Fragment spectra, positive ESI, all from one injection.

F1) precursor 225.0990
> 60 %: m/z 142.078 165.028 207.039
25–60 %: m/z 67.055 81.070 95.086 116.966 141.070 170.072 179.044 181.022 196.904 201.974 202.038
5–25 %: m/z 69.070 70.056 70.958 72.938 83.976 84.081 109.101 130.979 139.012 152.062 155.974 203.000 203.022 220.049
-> Losses from the precursor: C2H8NO4P to 84.081. Fragments with one fitting formula: 141.070 C11H9+, 95.086 C7H11+, 84.081 C5H10N+, 81.070 C6H9+, 69.070 C5H9+, 67.055 C5H7+. Possible markers: 84.081 (lysine or pipecolate immonium). Eluted at 0.9 min.

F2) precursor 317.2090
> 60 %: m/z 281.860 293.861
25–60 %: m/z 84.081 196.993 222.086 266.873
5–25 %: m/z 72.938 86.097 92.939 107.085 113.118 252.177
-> Tentative composition C15H29N2O5+. A better scan would help confirm this. Eluted at 0.9 min.

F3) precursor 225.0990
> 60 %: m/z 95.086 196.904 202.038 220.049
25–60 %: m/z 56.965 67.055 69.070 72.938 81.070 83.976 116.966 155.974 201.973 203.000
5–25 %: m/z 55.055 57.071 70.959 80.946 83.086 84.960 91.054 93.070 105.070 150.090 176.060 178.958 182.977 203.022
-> Fragments with one fitting formula: 105.070 C8H9+, 95.086 C7H11+, 93.070 C7H9+, 91.054 C7H7+, 83.086 C6H11+, 81.070 C6H9+, 69.070 C5H9+, 67.055 C5H7+, 57.071 C4H9+, 55.055 C4H7+. Possible markers: 91.054 (benzyl or tropylium). Eluted at 1.1 min.

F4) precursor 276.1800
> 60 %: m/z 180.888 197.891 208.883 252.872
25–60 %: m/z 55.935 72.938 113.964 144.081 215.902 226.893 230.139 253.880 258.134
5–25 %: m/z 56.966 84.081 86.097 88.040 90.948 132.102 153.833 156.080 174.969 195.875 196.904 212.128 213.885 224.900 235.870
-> Reads as inorganic or metal-containing ion. Confidence 0.80. Eluted at 1.1 min.

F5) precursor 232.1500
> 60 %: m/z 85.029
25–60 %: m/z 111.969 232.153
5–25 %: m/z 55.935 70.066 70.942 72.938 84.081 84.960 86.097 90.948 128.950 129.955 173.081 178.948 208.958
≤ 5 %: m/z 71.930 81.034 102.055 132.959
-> Fragments with one fitting formula: 86.097 C5H12N+, 84.081 C5H10N+, 70.066 C4H8N+. Possible markers: 70.066 (proline immonium). Eluted at 1.0 min.

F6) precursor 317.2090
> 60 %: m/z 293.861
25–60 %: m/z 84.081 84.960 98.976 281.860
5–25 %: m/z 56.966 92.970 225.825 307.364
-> Tentative composition C15H29N2O5+. A better scan would help confirm this. Eluted at 0.9 min.

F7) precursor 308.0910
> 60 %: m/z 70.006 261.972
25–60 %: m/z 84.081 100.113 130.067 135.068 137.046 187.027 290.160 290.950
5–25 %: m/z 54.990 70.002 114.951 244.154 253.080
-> Fragments with one fitting formula: 100.113 C6H14N+, 84.081 C5H10N+. Possible markers: 84.081 (lysine or pipecolate immonium). Eluted at 1.0 min.

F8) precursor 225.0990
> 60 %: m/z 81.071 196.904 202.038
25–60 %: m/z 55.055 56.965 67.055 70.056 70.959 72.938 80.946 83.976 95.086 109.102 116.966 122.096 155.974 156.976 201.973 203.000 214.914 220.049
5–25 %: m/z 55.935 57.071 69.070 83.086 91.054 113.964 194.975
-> Fragments with one fitting formula: 109.102 C8H13+, 95.086 C7H11+, 91.054 C7H7+, 83.086 C6H11+, 81.071 C6H9+, 69.070 C5H9+, 67.055 C5H7+, 57.071 C4H9+, 55.055 C4H7+. Possible markers: 91.054 (benzyl or tropylium). Eluted at 1.0 min.

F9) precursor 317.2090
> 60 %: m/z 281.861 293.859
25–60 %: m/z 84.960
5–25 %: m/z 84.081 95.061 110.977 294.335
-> Fragments with one fitting formula: 95.061 C5H7N2+, 84.081 C5H10N+. Possible markers: 84.081 (lysine or pipecolate immonium). Eluted at 1.0 min.

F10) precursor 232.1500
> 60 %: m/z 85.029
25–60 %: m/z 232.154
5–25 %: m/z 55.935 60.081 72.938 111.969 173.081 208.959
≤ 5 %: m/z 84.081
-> Fragments with one fitting formula: 60.081 C3H10N+. Eluted at 0.9 min.

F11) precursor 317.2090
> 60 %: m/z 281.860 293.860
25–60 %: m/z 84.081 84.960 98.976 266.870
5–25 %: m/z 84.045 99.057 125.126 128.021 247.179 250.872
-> Tentative composition C15H29N2O5+. A better scan would help confirm this. Eluted at 1.0 min.

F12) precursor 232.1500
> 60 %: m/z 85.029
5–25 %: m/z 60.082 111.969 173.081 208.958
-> Fragments with one fitting formula: 60.082 C3H10N+. Eluted at 0.9 min.

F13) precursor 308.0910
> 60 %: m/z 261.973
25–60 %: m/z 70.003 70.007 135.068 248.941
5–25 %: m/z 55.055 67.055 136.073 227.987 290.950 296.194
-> Fragments with one fitting formula: 67.055 C5H7+, 55.055 C4H7+. Eluted at 1.1 min.

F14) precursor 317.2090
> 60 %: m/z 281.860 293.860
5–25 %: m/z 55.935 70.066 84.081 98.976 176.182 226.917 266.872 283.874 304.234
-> Tentative composition C15H29N2O5+. A better scan would help confirm this. Eluted at 1.0 min.

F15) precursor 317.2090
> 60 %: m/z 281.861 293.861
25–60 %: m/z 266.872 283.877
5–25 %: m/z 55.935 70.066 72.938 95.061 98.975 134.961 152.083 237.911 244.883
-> Tentative composition C15H29N2O5+. A better scan would help confirm this. Eluted at 1.0 min.

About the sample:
Source: Papio
MS platform: Q Exactive
Preparation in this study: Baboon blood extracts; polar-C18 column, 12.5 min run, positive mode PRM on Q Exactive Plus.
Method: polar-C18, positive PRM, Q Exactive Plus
Material: blood
Data set: Massive UTEP BB Pos PRM 04192019
MassIVE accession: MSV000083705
